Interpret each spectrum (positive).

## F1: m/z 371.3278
productMz=268.263; intensity=100; ion=C17H34NO+
productMz=269.267; intensity=23
productMz=369.283; intensity=2
productMz=371.324; intensity=18
Annotation: Tentative composition C21H43N2O3+. (p = 0.77). Retention time: 5.3 min.

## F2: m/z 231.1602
productMz=97.101; intensity=8; ion=C7H13+
productMz=111.077; intensity=2
productMz=125.093; intensity=8
productMz=133.058; intensity=2
productMz=135.079; intensity=7
productMz=171.104; intensity=4
productMz=171.138; intensity=3
productMz=185.119; intensity=6; ion=C10H17O3+ (loss of C2H6O)
productMz=189.116; intensity=3
productMz=199.137; intensity=4
productMz=203.128; intensity=100; ion=C10H19O4+ (loss of C2H4)
productMz=204.134; intensity=8
productMz=215.068; intensity=2
productMz=217.143; intensity=62; ion=C11H21O4+ (loss of CH2)
productMz=218.145; intensity=14
productMz=218.172; intensity=3
productMz=231.159; intensity=18; ion=precursor
Annotation: Tentatively 9-O-ethyl 1-O-methyl nonanedioate, CCOC(=O)CCCCCCCC(=O)OC (C12H22O4, [M+H]+). Likely class: Fatty Acyls. (p = 0.64). Retention time: 5.3 min.
Structure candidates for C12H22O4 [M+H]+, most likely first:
- 9-O-ethyl 1-O-methyl nonanedioate, CCOC(=O)CCCCCCCC(=O)OC: 0.64
- not listed: 0.36

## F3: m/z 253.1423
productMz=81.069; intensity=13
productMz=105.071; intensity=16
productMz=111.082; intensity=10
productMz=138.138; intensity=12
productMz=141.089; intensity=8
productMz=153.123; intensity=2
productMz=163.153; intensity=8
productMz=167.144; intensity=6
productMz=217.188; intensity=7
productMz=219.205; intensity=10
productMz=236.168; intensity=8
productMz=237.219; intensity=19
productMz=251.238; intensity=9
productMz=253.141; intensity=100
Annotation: Tentative composition C12H22NaO4+. A better scan would help confirm this. Retention time: 5.3 min.

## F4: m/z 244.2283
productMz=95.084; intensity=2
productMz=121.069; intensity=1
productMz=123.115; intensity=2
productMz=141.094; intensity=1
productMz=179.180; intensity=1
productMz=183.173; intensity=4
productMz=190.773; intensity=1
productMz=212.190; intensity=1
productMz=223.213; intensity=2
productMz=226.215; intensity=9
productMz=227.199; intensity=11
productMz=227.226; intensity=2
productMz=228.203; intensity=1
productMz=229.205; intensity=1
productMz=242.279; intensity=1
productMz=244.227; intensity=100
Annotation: Composition C14H30NO2+; not identified further. A better scan would help confirm this. Retention time: 5.3 min.

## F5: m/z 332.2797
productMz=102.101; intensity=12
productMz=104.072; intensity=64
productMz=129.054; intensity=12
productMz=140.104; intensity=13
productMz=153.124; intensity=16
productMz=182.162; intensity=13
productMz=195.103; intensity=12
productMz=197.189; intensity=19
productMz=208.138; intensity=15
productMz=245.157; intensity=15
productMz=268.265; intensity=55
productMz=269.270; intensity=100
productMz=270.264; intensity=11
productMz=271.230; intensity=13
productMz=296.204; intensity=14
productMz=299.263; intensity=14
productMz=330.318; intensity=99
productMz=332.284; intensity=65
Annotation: Tentative composition C18H38NO4+. A better scan would help confirm this. Retention time: 5.3 min.

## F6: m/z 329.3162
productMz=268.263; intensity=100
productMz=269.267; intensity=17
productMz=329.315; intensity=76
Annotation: Composition C19H41N2O2+; not identified further. A better scan would help confirm this. Retention time: 5.4 min.

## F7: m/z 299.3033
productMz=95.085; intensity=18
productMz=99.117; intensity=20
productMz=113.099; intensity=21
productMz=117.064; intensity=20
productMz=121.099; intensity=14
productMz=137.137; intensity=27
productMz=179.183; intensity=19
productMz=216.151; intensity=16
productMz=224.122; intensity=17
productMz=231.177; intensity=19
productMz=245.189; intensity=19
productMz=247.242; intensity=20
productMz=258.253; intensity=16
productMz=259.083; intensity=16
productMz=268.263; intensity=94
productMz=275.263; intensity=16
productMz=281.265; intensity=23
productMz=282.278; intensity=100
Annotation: Composition C18H39N2O+; not identified further. A better scan would help confirm this. Retention time: 5.4 min.

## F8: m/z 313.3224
productMz=121.103; intensity=2
productMz=123.117; intensity=2
productMz=147.113; intensity=2
productMz=155.107; intensity=2
productMz=211.210; intensity=2
productMz=214.159; intensity=2
productMz=231.172; intensity=1
productMz=235.214; intensity=1
productMz=241.214; intensity=2
productMz=251.156; intensity=2
productMz=255.197; intensity=2
productMz=268.266; intensity=67; ion=C17H34NO+ (loss of C2H7N)
productMz=269.267; intensity=17
productMz=296.132; intensity=2
productMz=311.128; intensity=2
productMz=313.322; intensity=100; ion=precursor
Annotation: Ion C19H41N2O+, likely [M+H]+ of C19H40N2O; structure open. A better scan would help confirm this. (p = 0.73). Retention time: 5.4 min.
Structure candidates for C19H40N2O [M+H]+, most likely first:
- N-[3-(dimethylamino)propyl]tetradecanamide, CCCCCCCCCCCCCC(=O)NCCCN(C)C: 0.10
- not listed: 0.90

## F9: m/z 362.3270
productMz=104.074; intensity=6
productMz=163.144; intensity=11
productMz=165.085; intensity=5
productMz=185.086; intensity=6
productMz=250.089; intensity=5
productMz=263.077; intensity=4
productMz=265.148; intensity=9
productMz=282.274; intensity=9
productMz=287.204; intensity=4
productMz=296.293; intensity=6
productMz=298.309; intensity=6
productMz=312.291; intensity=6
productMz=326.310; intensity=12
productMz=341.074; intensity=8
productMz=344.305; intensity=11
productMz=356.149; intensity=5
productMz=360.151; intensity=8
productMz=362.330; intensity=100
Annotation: Tentative composition C20H44NO4+. A better scan would help confirm this. Retention time: 5.4 min.

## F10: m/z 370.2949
productMz=85.031; intensity=9
productMz=106.049; intensity=8
productMz=111.088; intensity=11
productMz=167.074; intensity=8
productMz=209.118; intensity=8
productMz=211.201; intensity=6
productMz=220.128; intensity=8
productMz=238.257; intensity=6
productMz=265.183; intensity=8
productMz=268.264; intensity=100; ion=C17H34NO+
productMz=269.273; intensity=16
productMz=279.238; intensity=12
productMz=280.266; intensity=10; ion=C18H34NO+ (loss of C3H6O3)
productMz=289.169; intensity=7
productMz=291.193; intensity=7
productMz=353.232; intensity=8
productMz=354.321; intensity=7
productMz=370.296; intensity=74; ion=precursor
Annotation: Tentative composition C21H40NO4+. (p = 0.82). Retention time: 5.4 min.

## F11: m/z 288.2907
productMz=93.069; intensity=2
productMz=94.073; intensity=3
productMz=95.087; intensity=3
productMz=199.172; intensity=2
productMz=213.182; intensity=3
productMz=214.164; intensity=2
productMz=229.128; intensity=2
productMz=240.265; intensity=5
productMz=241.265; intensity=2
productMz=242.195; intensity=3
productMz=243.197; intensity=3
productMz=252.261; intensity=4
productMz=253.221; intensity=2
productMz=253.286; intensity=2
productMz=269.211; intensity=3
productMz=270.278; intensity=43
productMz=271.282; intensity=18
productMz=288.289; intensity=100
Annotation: Tentative composition C17H38NO2+. Retention time: 5.4 min.

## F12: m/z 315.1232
productMz=105.035; intensity=11; ion=C7H5O+ benzoyl
productMz=149.061; intensity=100; ion=C9H9O2+ (piece *CCOC(=O)c1ccccc1)
productMz=150.066; intensity=8
productMz=268.261; intensity=13
productMz=269.266; intensity=3
productMz=313.322; intensity=17
Annotation: Likely Diethylene glycol dibenzoate, O=C(OCCOCCOC(=O)c1ccccc1)c1ccccc1 (C18H18O5, [M+H]+). A better scan would help confirm this. (p = 0.87). Retention time: 5.4 min.
Structure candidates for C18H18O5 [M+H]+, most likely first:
- Diethylene glycol dibenzoate, O=C(OCCOCCOC(=O)c1ccccc1)c1ccccc1: 0.87
- not listed: 0.13

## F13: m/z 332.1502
productMz=92.059; intensity=4
productMz=105.034; intensity=14; ion=C7H5O+
productMz=149.061; intensity=100; ion=C9H9O2+
productMz=150.061; intensity=12
productMz=151.077; intensity=4
productMz=163.149; intensity=4
productMz=179.152; intensity=5
productMz=217.078; intensity=4
productMz=217.188; intensity=3
productMz=240.162; intensity=4
productMz=253.216; intensity=4
productMz=269.182; intensity=4
productMz=269.270; intensity=13
productMz=270.276; intensity=5
productMz=285.276; intensity=3
productMz=299.224; intensity=4
productMz=316.130; intensity=4
productMz=330.319; intensity=17
Annotation: Ion C18H22NO5+, likely [M+NH4]+ of C18H18O5; structure open. A better scan would help confirm this. (p = 0.71). Retention time: 5.5 min.
Structure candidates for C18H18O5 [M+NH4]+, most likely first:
- Diethylene glycol dibenzoate, O=C(OCCOCCOC(=O)c1ccccc1)c1ccccc1: 0.32
- not listed: 0.68

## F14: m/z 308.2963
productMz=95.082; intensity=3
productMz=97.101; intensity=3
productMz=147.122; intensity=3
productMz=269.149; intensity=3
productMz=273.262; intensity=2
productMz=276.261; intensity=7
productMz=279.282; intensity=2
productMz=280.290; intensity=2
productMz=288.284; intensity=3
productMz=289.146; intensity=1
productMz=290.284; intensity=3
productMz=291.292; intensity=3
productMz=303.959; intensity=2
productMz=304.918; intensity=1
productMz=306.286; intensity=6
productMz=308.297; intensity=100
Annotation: Tentative composition C20H38NO+. A better scan would help confirm this. Retention time: 5.5 min.

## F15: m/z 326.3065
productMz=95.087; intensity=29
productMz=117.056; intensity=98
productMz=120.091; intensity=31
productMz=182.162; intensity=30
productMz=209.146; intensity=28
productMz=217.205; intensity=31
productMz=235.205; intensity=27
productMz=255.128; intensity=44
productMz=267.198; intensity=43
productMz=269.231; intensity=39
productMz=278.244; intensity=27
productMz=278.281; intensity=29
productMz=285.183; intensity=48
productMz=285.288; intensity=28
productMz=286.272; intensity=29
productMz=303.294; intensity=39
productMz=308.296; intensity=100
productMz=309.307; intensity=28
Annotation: Tentative composition C20H40NO2+. Retention time: 5.5 min.

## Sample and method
Source: Homo sapiens
Acquired on: maXis
Preparation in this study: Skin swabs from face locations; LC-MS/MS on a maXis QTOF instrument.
Time: day 14, 4 hours after use
Treatment: Colgate facial cleanser
Material: facial skin swab
Title: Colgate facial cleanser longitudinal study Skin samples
Tags: Facial cleanser, skin, temporal
